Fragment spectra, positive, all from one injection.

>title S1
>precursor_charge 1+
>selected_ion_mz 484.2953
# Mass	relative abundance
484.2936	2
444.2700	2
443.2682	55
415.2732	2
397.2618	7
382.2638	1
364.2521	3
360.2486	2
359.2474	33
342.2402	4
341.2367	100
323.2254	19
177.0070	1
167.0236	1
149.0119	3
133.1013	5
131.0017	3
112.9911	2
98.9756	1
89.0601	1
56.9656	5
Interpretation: No confident match or formula. Eluted at 6.5 min.

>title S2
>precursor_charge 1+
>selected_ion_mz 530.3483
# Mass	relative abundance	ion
530.3467	13	precursor
504.0073	4
486.2993	5
485.2904	24	C29H41O6+
337.2000	7	C19H29O5+
189.1123	20	C9H17O4+
171.1022	16	C9H15O3+
153.0911	9	C9H13O2+
149.0962	29	C10H13O+
147.0804	5	C10H11O+
134.1049	4
133.1013	100	C10H13+
128.9742	3
127.0755	7	C7H11O2+
125.0965	4
111.0805	10	C7H11O+
105.0700	6	C8H9+
95.0859	3
93.0698	3
91.0546	10	C7H7+
85.0653	15	C5H9O+
85.0288	3
81.0704	4	C6H9+
79.0547	4	C6H7+
69.0706	6	C5H9+
69.0341	5	C4H5O+
66.9022	3
57.0706	5	C4H9+
57.0342	4
Interpretation: C31H48NO6+; most likely C31H44O6 as [M+NH4]+. No structure assigned. Likely class: Benzene and substituted derivatives. Confidence 0.90. Eluted at 6.5 min.

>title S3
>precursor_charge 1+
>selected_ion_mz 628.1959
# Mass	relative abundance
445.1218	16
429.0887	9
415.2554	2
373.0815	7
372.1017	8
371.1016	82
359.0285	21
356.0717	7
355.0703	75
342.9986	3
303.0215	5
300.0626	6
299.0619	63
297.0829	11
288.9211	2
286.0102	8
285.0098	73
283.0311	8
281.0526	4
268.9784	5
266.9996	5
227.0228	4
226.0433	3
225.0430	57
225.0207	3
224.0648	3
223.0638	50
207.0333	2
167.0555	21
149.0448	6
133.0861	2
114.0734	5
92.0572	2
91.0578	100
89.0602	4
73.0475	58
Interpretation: Likely siloxane background ion. Confidence 0.95. Eluted at 6.6 min.

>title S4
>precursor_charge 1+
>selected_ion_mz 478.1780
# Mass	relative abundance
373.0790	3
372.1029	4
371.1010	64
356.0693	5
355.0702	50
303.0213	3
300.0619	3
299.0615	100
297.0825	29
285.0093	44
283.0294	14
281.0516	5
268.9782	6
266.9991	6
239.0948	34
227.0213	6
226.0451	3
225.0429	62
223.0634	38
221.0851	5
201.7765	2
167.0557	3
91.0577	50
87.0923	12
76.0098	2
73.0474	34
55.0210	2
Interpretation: Likely siloxane background ion. Confidence 0.95. Eluted at 6.8 min.

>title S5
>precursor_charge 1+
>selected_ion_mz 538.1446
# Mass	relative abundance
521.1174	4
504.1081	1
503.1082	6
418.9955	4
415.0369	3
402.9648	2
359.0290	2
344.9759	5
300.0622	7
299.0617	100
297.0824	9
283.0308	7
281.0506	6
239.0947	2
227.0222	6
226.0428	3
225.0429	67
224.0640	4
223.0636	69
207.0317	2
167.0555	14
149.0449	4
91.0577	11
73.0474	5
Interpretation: Likely siloxane background ion. Confidence 0.95. Eluted at 6.8 min.

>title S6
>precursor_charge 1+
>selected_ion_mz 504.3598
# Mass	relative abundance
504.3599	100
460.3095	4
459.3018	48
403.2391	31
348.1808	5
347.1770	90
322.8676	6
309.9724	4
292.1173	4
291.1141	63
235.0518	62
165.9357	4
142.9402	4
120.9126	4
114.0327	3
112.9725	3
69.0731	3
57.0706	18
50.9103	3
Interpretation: Mass differences fit C2H7N to 459.3018. By mass alone: 57.0706 C4H9+. Formula candidates: C30H51NO3P+ (67% of fragment height). Eluted at 6.8 min.

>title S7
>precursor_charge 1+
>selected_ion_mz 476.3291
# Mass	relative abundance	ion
460.3066	3
459.3025	61	C28H44O3P+
404.2452	2
403.2394	35	C24H36O3P+
388.2032	1
348.1807	4
347.1774	100	C20H28O3P+
292.1189	2
291.1145	66	C16H20O3P+
254.2482	1
236.0549	2
235.0519	68	C12H12O3P+
147.1172	3
95.0494	2
57.0707	19	C4H9+
Interpretation: [M+NH4]+ of C28H43O3P; best candidate, uncertain: bis(2,4-ditert-butylphenyl) hydrogen phosphite, CC(C)(C)c1ccc(OP(O)Oc2ccc(C(C)(C)C)cc2C(C)(C)C)c(C(C)(C)C)c1. Confidence 0.58. Eluted at 6.8 min.
Candidates for C28H43O3P [M+NH4]+, with the chance of each: bis(2,4-ditert-butylphenyl) hydrogen phosphite, CC(C)(C)c1ccc(OP(O)Oc2ccc(C(C)(C)C)cc2C(C)(C)C)c(C(C)(C)C)c1, p=0.58; other, p=0.42

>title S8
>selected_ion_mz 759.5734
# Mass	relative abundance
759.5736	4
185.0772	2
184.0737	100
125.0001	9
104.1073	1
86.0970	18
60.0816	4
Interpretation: Lipid PC 34:2 (C42H80NO8P, [M+H]+); chains and positions are not fixed. What was isolated is the M+1 isotope of that ion. Confidence 0.90. Eluted at 6.8 min.

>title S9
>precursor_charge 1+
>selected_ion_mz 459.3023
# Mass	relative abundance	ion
459.3012	23	precursor
403.2398	56	C24H36O3P+
348.1830	4
347.1775	100	C20H28O3P+
292.1206	4
291.1146	72	C16H20O3P+
277.1365	2
235.0520	93	C12H12O3P+
147.1172	5	C11H15+
95.0495	7
57.0707	30	C4H9+
Interpretation: C28H44O3P+; most likely C28H43O3P as [M+H]+. No structure assigned. Likely class: Benzene and substituted derivatives. Confidence 0.89. Eluted at 6.9 min.
Candidates for C28H43O3P [M+H]+, with the chance of each: bis(2,4-ditert-butylphenyl) hydrogen phosphite, CC(C)(C)c1ccc(OP(O)Oc2ccc(C(C)(C)C)cc2C(C)(C)C)c(C(C)(C)C)c1, p=0.49; bis(3,5-ditert-butylphenyl) hydrogen phosphite, CC(C)(C)c1cc(OP(O)Oc2cc(C(C)(C)C)cc(C(C)(C)C)c2)cc(C(C)(C)C)c1, p=0.03; bis(3,4-ditert-butylphenyl) hydrogen phosphite, CC(C)(C)c1ccc(OP(O)Oc2ccc(C(C)(C)C)c(C(C)(C)C)c2)cc1C(C)(C)C, p=0.03; other, p=0.45

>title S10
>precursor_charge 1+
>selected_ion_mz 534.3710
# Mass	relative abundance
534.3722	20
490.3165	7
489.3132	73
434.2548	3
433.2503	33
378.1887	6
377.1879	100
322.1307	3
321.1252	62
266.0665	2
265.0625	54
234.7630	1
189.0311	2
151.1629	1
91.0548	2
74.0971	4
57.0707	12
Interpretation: Mass differences fit C2H7N to 489.3132. Formula candidates: C31H53NO4P+ (80% of fragment height). The first would be C31H52NO4P as [M+H]+. Assuming C31H53NO4P+: assigned ions: 489.3132 C29H46O4P+, 433.2503 C25H38O4P+, 377.1879 C21H30O4P+, 321.1252 C17H22O4P+, 265.0625 C13H14O4P+, 74.0971 C4H12N+, 57.0707 C4H9+. Eluted at 6.9 min.

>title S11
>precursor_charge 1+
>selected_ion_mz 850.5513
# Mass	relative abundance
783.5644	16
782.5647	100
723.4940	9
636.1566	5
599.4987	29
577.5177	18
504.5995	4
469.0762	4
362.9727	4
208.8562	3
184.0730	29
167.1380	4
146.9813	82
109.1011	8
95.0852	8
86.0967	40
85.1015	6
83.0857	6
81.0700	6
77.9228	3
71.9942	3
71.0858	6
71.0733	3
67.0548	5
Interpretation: By mass alone: 109.1011 C8H13+, 95.0852 C7H11+, 86.0967 C5H12N+, 85.1015 C6H13+, 83.0857 C6H11+, 81.0700 C6H9+, 71.0858 C5H11+. Eluted at 6.9 min.

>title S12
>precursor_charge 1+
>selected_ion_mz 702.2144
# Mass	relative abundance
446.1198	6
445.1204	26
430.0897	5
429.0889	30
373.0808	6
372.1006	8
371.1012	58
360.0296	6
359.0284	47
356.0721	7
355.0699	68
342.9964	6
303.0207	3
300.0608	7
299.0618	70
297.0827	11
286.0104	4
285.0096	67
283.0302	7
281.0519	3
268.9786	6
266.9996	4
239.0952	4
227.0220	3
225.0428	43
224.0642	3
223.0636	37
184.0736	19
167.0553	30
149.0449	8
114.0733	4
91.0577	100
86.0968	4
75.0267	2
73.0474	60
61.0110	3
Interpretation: Likely siloxane background ion. Confidence 0.95. Eluted at 7.0 min.

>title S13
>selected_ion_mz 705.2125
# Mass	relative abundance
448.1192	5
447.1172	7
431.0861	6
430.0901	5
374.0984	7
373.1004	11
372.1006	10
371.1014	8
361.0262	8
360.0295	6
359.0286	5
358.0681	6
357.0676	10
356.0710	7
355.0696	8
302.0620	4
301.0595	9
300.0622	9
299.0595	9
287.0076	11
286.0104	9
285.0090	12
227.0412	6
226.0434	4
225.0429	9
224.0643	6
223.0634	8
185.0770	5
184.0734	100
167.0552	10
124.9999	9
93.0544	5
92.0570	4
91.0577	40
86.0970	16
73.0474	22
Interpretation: Formula candidates: C33H38FN2O12S+ (94% of fragment height). Assuming C33H38FN2O12S+: main product ions: 448.1192 C25H19FNO6+, 301.0595 C9H17O9S+, 225.0429 C7H13O6S+, 223.0634 C8H15O5S+, 167.0552 C5H11O6+, 93.0544 C3H9O3+, 91.0577 C4H11S+, 86.0970 C5H12N+. Eluted at 7.0 min.

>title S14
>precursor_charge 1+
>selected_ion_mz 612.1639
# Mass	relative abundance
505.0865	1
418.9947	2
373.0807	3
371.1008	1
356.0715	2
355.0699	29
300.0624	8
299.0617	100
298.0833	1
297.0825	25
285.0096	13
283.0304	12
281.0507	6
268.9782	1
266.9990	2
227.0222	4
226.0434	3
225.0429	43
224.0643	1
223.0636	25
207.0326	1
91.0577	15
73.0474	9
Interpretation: Likely siloxane background ion. Confidence 0.95. Eluted at 7.1 min.

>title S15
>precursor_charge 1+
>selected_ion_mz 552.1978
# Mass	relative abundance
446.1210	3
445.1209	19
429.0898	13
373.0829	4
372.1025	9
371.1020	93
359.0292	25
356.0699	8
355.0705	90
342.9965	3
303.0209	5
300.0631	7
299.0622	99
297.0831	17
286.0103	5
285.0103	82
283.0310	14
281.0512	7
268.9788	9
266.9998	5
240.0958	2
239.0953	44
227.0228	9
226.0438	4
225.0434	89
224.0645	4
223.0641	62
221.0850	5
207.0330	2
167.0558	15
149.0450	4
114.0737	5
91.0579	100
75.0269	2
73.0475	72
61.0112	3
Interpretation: Likely siloxane background ion. Confidence 0.95. Eluted at 7.1 min.

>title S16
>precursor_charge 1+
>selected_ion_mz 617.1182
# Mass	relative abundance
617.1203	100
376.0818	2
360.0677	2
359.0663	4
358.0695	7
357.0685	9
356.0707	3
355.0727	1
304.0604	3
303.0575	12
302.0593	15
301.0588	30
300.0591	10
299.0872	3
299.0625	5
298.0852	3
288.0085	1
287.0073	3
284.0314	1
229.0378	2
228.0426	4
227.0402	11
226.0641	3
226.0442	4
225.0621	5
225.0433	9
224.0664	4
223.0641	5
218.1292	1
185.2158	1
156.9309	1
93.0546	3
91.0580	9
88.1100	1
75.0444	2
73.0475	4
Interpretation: By mass alone: 93.0546 C3H9O3+, 75.0444 C3H7O2+. Eluted at 7.1 min.

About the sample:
Sample origin: Homo sapiens
Study design: Extracts of sunitinib-resistant clear cell renal cell carcinoma cells (Caki-1-SR) were treated with single drugs or an optimized four-drug combination, and compared with untreated control cells. Lipid and drug metabolites were profiled by LC-HRMS/MS in positive mode to understand the mechanism of the combination.
Preparation in this study: Cell extracts analysed by UPLC (ACQUITY I-Class) coupled to Q Exactive HRMS/MS in positive ionisation mode; apolar metabolites focused.
Material: cancer cell extract
Method: positive mode LC-MS, Q Exactive
Treatment: sham control
Study: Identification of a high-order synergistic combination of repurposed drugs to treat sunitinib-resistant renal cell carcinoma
Tags: cancer cells
Repository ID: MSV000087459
